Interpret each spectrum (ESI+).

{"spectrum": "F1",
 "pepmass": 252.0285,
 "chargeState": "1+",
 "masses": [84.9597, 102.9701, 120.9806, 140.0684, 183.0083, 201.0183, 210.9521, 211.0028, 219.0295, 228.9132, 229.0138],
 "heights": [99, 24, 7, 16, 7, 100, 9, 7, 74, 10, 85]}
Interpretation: Likely calcium adduct ion: CaC8H13O5Na+. Observed at 32 s.

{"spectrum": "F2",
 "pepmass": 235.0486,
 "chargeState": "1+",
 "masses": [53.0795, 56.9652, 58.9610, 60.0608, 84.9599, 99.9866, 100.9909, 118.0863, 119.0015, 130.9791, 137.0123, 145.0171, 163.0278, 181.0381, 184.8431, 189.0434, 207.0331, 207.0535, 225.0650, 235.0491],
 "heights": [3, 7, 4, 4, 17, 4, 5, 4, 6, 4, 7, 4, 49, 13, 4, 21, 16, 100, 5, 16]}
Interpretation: Reads as metal adduct ion. Observed at 34 s.

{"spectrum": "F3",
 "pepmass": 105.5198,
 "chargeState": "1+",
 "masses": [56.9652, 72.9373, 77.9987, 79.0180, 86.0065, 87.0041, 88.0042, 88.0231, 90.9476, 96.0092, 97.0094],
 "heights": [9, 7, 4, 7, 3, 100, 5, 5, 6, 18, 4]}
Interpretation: No confident match or formula. Observed at 22 s.

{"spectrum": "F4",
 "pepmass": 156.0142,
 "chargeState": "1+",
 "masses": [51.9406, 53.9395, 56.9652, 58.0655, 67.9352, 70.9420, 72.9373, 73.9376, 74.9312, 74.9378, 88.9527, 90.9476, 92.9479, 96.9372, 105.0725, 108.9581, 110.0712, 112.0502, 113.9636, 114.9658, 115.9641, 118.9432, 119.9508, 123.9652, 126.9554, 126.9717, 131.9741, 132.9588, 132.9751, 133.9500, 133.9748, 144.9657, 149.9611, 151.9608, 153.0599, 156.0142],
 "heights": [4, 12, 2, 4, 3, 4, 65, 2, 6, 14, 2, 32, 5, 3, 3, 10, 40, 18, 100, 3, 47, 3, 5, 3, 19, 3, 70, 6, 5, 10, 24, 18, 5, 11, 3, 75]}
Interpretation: Reads as inorganic or metal-containing ion. Observed at 18 s.

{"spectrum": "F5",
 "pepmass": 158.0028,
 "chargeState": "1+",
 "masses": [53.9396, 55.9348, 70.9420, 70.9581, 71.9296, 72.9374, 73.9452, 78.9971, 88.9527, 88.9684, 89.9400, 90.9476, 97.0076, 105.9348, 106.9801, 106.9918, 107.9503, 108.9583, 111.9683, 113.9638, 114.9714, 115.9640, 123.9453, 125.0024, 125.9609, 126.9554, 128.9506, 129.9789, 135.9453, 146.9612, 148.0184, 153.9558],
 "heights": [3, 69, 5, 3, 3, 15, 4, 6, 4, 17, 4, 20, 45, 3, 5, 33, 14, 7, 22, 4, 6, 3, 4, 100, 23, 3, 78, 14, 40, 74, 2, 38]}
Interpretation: Reads as inorganic or metal-containing ion. Observed at 90 s.

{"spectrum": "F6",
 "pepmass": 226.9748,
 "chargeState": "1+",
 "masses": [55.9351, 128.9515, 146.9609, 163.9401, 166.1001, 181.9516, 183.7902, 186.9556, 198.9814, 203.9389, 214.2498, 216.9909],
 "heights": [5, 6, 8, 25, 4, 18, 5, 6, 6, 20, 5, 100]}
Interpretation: Reads as inorganic or metal-containing ion. Observed at 36 s.

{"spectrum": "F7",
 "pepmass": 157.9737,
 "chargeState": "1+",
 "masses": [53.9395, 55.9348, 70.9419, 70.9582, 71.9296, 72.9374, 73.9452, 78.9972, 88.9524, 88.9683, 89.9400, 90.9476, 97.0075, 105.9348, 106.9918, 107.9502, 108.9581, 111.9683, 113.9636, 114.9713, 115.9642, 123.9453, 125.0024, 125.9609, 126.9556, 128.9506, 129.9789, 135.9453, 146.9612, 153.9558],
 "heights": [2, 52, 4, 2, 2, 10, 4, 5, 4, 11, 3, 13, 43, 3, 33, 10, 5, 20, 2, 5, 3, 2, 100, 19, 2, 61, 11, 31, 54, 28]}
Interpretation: Reads as inorganic or metal-containing ion. Observed at 84 s.

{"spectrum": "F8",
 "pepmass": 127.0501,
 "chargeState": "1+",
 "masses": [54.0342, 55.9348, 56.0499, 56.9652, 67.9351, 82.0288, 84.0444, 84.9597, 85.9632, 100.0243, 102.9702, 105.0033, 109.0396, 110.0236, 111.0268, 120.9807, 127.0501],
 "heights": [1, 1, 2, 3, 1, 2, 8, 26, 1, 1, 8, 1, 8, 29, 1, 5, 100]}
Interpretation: Neutral losses: NH3 to 110.0236, H2O to 109.0396, HNCO to 84.0444. Observed at 32 s.

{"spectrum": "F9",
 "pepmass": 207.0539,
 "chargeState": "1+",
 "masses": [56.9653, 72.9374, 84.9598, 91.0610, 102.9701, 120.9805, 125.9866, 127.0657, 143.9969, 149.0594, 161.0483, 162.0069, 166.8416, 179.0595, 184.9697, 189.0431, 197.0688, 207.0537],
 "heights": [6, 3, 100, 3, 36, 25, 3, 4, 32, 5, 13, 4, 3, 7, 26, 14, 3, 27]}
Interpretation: Likely calcium adduct ion: CaC6H15O5+. Observed at 39 s.

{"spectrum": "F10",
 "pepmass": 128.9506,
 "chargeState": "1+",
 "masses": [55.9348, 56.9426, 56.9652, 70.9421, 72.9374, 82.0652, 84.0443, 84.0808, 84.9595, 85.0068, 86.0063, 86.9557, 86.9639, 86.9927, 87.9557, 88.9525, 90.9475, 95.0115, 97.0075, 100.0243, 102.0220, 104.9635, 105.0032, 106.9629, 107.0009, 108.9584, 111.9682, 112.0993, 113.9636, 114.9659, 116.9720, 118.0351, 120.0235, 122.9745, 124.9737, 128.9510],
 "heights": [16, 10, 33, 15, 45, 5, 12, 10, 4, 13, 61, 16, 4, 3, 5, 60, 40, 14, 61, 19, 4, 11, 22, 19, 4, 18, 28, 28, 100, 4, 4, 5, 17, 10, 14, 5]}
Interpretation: Not annotated. Observed at 21 s.

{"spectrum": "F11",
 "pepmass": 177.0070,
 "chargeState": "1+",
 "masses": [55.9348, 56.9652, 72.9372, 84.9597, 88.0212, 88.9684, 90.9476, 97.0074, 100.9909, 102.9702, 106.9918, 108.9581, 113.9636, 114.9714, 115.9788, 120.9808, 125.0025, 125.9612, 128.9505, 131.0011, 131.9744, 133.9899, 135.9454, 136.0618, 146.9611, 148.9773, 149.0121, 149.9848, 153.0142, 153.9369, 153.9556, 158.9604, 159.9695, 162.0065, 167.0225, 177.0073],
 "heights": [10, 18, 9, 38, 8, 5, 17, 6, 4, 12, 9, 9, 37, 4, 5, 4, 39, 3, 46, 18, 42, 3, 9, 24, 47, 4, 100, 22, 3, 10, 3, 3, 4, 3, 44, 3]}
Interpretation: Reads as inorganic or metal-containing ion. Observed at 21 s.

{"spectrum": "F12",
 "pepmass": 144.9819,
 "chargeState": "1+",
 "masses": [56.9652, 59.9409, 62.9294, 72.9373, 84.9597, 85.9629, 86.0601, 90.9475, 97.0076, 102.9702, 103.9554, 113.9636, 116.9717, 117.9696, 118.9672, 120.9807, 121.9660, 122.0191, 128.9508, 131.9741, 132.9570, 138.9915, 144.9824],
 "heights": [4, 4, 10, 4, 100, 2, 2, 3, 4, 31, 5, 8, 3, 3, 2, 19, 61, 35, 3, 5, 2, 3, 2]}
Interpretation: Reads as inorganic or metal-containing ion. Observed at 20 s.

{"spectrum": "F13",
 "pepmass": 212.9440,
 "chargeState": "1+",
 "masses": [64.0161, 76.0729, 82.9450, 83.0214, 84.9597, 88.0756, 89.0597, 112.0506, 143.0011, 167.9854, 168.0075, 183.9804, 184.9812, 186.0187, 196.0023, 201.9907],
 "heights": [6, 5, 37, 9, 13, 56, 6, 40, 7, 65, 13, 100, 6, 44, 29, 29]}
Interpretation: No annotation. Observed at 17 s.

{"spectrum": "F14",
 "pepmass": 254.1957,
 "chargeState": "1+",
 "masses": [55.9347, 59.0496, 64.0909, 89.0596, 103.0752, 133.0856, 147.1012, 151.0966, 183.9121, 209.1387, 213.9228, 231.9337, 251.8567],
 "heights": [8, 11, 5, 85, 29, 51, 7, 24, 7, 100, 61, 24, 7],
 "assignment": ["", "C3H7O+ (loss of C8H21NO4)", "", "C4H9O2+ (loss of C7H19NO3)", "C5H11O2+ (loss of C6H17NO3)", "C6H13O3+ (loss of C5H15NO2)", "", "C6H15O4+ (loss of C5H13NO)", "", "C9H21O5+ (loss of C2H7N)", "", "", ""]}
Interpretation: Tentative composition C11H28NO5+. Observed at 117 s.

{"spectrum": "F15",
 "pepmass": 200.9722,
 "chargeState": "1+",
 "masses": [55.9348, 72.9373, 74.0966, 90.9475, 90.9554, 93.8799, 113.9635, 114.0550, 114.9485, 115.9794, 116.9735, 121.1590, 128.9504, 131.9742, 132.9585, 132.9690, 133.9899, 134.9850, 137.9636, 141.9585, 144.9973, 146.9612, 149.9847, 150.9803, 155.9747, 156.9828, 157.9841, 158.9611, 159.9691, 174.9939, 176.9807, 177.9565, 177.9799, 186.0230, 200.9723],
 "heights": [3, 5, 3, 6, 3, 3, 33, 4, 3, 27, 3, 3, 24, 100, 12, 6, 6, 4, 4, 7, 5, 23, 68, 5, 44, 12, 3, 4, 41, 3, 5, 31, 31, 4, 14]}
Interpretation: Likely iron adduct ion: FeC5H7NO4+. Observed at 22 s.

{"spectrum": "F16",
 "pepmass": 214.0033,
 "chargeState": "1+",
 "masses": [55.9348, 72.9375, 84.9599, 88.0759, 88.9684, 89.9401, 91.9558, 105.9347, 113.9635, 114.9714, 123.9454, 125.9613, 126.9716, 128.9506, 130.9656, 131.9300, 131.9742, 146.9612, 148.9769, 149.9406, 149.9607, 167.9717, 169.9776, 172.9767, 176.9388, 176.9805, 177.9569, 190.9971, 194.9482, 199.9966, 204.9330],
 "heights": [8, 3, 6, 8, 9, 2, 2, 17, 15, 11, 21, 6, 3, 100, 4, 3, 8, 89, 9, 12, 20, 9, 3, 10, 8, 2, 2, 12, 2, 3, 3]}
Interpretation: Reads as inorganic or metal-containing ion. Observed at 22 s.

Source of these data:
Mass spectrometer: Q Exactive
Sample metadata: run type: pooled QC; method: C18 Polar column, Q Exactive, LC-MS/MS
Dataset: NIST 1950 Serum SRM serial dilution analyzed with Feature Based Molecular Networking
